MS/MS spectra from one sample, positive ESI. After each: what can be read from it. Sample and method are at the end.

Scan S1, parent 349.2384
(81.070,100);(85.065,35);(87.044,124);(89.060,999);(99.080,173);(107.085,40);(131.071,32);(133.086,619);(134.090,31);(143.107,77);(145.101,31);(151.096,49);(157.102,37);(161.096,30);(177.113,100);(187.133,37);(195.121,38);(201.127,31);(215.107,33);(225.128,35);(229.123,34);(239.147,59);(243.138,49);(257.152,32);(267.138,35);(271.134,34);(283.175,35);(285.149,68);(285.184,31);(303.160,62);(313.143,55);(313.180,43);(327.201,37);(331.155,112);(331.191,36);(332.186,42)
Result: Tentative composition C21H33O4+. Estimated probability 0.72. RT 342 s.
Peak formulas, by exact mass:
81.070 = C6H9+
87.044 = C4H7O2+
99.080 = C6H11O+
143.107 = C8H15O2+
151.096 = C6H15O4+

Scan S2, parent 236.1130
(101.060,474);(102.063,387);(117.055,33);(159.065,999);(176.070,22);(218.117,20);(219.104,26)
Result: [M+NH4]+ of C9H14O6, probably triacetin, CC(=O)OCC(COC(C)=O)OC(C)=O. Estimated probability 0.73. RT 309 s.
Ranked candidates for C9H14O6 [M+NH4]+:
triacetin, CC(=O)OCC(COC(C)=O)OC(C)=O 0.73
1,1-diacetyloxypropan-2-yl acetate, CC(=O)OC(C)C(OC(C)=O)OC(C)=O 0.06
other 0.21
Peak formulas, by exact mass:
101.060 = C5H9O2+
159.065 = C7H11O4+

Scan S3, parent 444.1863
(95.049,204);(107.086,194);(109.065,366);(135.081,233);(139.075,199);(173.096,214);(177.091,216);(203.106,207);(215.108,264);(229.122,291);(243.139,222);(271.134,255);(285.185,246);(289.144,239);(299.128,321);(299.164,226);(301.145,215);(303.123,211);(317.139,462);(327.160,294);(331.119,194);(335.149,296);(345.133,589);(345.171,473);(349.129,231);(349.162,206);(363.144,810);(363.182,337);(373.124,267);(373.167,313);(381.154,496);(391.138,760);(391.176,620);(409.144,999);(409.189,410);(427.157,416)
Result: C20H30NO10+; most likely C20H26O10 as [M+NH4]+. No structure assigned. Estimated probability 0.95. RT 325 s.
Peak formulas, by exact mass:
95.049 = C6H7O+
107.086 = C8H11+
109.065 = C7H9O+
135.081 = C9H11O+
139.075 = C8H11O2+
173.096 = C12H13O+
177.091 = C11H13O2+
203.106 = C13H15O2+
215.108 = C14H15O2+
229.122 = C15H17O2+
243.139 = C16H19O2+
271.134 = C17H19O3+
285.185 = C19H25O2+
289.144 = C17H21O4+
299.128 = C18H19O4+
299.164 = C19H23O3+
301.145 = C18H21O4+
303.123 = C17H19O5+
317.139 = C18H21O5+
335.149 = C18H23O6+
345.133 = C19H21O6+
363.144 = C19H23O7+
381.154 = C19H25O8+
391.138 = C20H23O8+

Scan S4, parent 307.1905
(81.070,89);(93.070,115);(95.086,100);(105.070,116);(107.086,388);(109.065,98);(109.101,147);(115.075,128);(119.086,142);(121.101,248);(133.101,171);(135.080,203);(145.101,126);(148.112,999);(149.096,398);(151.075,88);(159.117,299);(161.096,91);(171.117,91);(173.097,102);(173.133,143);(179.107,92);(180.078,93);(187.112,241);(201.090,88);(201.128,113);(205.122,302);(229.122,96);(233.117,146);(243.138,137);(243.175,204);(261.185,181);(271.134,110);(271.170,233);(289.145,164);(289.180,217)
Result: Ion formula C18H27O4+; adduct and structure open. Estimated probability 1.00. RT 330 s.
Peak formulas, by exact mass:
81.070 = C6H9+
93.070 = C7H9+
95.086 = C7H11+
105.070 = C8H9+
107.086 = C8H11+
109.065 = C7H9O+
109.101 = C8H13+
115.075 = C6H11O2+
119.086 = C9H11+
121.101 = C9H13+
133.101 = C10H13+
135.080 = C9H11O+
145.101 = C11H13+
149.096 = C10H13O+
151.075 = C9H11O2+
159.117 = C12H15+
161.096 = C11H13O+
171.117 = C13H15+
173.097 = C12H13O+
173.133 = C13H17+
179.107 = C11H15O2+
187.112 = C13H15O+
201.128 = C14H17O+
205.122 = C13H17O2+
229.122 = C15H17O2+
233.117 = C14H17O3+
243.138 = C16H19O2+
243.175 = C17H23O+
261.185 = C17H25O2+
271.170 = C18H23O2+
289.180 = C18H25O3+

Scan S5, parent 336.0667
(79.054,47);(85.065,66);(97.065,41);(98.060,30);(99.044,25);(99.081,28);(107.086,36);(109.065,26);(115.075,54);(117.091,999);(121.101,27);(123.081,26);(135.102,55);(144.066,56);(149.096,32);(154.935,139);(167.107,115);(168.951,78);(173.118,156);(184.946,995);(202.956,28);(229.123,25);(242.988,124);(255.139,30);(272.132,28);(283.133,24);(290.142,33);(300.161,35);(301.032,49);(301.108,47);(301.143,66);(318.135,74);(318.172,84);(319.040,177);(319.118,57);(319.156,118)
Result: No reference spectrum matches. Formula candidates: C13H19ClNO5S+ (60% of fragment height). Mass differences fit NH3 to 319.040. Small ions: 144.066 C6H10NO3+, 135.102 C6H15O3+, 117.091 C6H13O2+, 115.075 C6H11O2+, 85.065 C5H9O+. RT 308 s.

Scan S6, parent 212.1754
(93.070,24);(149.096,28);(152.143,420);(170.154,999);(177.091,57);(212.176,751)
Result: C11H22N3O+; most likely C11H21N3O as [M+H]+. No structure assigned. Estimated probability 0.82. RT 327 s.
Peak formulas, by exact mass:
152.143 = C10H18N+
170.154 = C10H20NO+
212.176 = precursor

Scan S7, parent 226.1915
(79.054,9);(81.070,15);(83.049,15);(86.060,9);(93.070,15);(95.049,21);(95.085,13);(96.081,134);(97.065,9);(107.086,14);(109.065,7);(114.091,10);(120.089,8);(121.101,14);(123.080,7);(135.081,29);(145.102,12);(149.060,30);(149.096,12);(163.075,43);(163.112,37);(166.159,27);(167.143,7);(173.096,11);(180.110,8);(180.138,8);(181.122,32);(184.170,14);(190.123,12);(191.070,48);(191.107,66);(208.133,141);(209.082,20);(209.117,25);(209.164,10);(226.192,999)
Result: Tentative composition C12H24N3O+. The call may need more than this one scan. RT 341 s.

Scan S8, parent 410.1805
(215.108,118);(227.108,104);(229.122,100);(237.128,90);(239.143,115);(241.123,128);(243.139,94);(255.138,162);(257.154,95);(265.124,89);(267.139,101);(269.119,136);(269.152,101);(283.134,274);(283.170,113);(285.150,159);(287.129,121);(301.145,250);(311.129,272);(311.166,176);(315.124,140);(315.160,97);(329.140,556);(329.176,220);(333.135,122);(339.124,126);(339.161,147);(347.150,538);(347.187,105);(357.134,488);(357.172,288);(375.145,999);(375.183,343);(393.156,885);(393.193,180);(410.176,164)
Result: C20H28NO8+; most likely C20H24O8 as [M+NH4]+. No structure assigned. RT 320 s.

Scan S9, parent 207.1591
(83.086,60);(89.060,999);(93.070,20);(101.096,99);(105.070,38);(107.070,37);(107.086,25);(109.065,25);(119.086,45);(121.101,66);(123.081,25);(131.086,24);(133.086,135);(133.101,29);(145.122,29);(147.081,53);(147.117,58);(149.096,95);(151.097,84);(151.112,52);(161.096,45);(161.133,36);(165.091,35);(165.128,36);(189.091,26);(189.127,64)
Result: [M+H]+ of C10H22O4; probably Triethylene glycol monobutyl ether, CCCCOCCOCCOCCO or a near isomer. Likely class: Organooxygen compounds. Estimated probability 0.73. RT 344 s.
Ranked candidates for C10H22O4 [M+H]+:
Triethylene glycol monobutyl ether, CCCCOCCOCCOCCO 0.18
other 0.82
Peak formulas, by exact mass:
83.086 = C6H11+
89.060 = C4H9O2+
101.096 = C6H13O+
119.086 = C9H11+
121.101 = C9H13+
133.086 = C6H13O3+
151.097 = C6H15O4+

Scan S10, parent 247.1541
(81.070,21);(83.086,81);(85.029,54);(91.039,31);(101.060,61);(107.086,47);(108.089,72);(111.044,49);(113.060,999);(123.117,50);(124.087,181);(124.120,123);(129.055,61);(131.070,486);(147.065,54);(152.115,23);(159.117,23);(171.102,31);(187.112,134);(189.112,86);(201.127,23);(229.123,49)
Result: C12H23O5+; most likely C12H22O5 as [M+H]+. No structure assigned. Estimated probability 0.90. RT 349 s.
Peak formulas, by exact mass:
83.086 = C6H11+
85.029 = C4H5O2+
101.060 = C5H9O2+
107.086 = C8H11+
111.044 = C6H7O2+
113.060 = C6H9O2+
123.117 = C9H15+
129.055 = C6H9O3+
131.070 = C6H11O3+
147.065 = C6H11O4+
189.112 = C9H17O4+

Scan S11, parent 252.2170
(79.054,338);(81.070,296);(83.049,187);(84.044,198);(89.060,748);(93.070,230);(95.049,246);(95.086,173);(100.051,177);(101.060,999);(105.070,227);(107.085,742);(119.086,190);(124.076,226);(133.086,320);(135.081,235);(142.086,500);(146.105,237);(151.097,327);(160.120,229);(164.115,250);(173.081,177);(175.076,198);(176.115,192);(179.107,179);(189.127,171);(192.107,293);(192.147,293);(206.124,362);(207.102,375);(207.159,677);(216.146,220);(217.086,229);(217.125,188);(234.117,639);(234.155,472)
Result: Tentative composition C12H30NO4+. RT 331 s.

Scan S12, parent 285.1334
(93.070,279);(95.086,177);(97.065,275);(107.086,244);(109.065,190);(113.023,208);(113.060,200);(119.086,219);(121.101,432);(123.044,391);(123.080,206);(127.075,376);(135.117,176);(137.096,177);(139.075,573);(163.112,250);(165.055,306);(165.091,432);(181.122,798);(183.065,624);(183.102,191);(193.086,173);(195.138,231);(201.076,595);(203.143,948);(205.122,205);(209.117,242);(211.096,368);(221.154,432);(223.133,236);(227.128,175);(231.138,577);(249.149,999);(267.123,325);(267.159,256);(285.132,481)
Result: Tentative composition C14H21O6+. Estimated probability 0.75. RT 335 s.
Peak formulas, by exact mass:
93.070 = C7H9+
95.086 = C7H11+
97.065 = C6H9O+
107.086 = C8H11+
109.065 = C7H9O+
113.023 = C5H5O3+
113.060 = C6H9O2+
119.086 = C9H11+
121.101 = C9H13+
123.044 = C7H7O2+
123.080 = C8H11O+
127.075 = C7H11O2+
135.117 = C10H15+
137.096 = C9H13O+
139.075 = C8H11O2+
163.112 = C11H15O+
165.055 = C9H9O3+
165.091 = C10H13O2+
181.122 = C11H17O2+
183.065 = C9H11O4+
183.102 = C10H15O3+
193.086 = C11H13O3+
195.138 = C12H19O2+
201.076 = C9H13O5+
205.122 = C13H17O2+
209.117 = C12H17O3+
211.096 = C11H15O4+
223.133 = C13H19O3+
227.128 = C12H19O4+
267.123 = C14H19O5+
285.132 = precursor

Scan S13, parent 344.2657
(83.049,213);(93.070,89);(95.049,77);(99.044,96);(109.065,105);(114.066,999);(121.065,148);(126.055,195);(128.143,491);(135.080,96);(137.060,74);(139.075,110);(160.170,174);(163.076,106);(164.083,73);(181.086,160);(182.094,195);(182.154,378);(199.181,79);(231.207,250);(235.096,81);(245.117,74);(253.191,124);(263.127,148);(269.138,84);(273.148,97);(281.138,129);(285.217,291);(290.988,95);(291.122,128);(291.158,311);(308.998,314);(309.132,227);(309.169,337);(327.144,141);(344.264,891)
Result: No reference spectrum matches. Formula candidates: C16H34N5O3+ (63% of fragment height). Small ions: 160.170 C9H22NO+, 139.075 C8H11O2+, 137.060 C8H9O2+, 135.080 C9H11O+, 128.143 C8H18N+, 126.055 C6H8NO2+, 121.065 C8H9O+, 114.066 C4H8N3O+, 109.065 C7H9O+, 99.044 C5H7O2+, 95.049 C6H7O+, 93.070 C7H9+, 83.049 C5H7O+. RT 325 s.

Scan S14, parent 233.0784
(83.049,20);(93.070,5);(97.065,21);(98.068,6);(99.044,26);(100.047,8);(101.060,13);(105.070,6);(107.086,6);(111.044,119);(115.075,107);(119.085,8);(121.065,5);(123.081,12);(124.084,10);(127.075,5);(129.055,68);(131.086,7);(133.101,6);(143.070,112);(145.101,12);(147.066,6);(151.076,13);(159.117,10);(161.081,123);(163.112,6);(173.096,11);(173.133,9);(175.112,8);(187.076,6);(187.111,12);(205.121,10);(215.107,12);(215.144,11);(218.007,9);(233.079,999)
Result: Tentative composition C11H14NaO4+. Estimated probability 0.54. RT 347 s.
Peak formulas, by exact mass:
83.049 = C5H7O+
93.070 = C7H9+
97.065 = C6H9O+
99.044 = C5H7O2+
101.060 = C5H9O2+
105.070 = C8H9+
107.086 = C8H11+
111.044 = C6H7O2+
115.075 = C6H11O2+
119.085 = C9H11+
121.065 = C8H9O+
123.081 = C8H11O+
127.075 = C7H11O2+
129.055 = C6H9O3+
131.086 = C10H11+
143.070 = C7H11O3+
147.066 = C6H11O4+
151.076 = C9H11O2+
161.081 = C7H13O4+
233.079 = precursor

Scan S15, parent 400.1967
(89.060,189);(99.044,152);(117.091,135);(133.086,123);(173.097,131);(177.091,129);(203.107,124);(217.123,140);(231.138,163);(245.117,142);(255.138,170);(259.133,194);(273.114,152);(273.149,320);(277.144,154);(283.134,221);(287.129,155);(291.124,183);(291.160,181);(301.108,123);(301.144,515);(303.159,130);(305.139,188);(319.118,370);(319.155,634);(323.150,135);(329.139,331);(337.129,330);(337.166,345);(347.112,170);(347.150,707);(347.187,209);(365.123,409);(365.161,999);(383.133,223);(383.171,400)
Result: C19H30NO8+; most likely C19H26O8 as [M+NH4]+. No structure assigned. Estimated probability 0.97. RT 322 s.
Peak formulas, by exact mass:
89.060 = C4H9O2+
99.044 = C5H7O2+
117.091 = C6H13O2+
133.086 = C6H13O3+
173.097 = C12H13O+
177.091 = C11H13O2+
203.107 = C13H15O2+
217.123 = C14H17O2+
231.138 = C15H19O2+
255.138 = C17H19O2+
259.133 = C16H19O3+
273.149 = C17H21O3+
277.144 = C16H21O4+
283.134 = C18H19O3+
287.129 = C17H19O4+
291.124 = C16H19O5+
291.160 = C17H23O4+
301.108 = C17H17O5+
301.144 = C18H21O4+
303.159 = C18H23O4+
305.139 = C17H21O5+
319.118 = C17H19O6+
319.155 = C18H23O5+
329.139 = C19H21O5+
337.129 = C17H21O7+
347.150 = C19H23O6+
383.171 = C19H27O8+

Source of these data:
Source given for the study: environmental samples
MS platform: Q Exactive
Study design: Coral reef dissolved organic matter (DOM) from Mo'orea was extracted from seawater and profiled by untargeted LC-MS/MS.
Method: Q Exactive LC-MS/MS, PPL extract
Material: seawater DOM (PPL extract)
Setting: coral reef, Mo'orea
Project: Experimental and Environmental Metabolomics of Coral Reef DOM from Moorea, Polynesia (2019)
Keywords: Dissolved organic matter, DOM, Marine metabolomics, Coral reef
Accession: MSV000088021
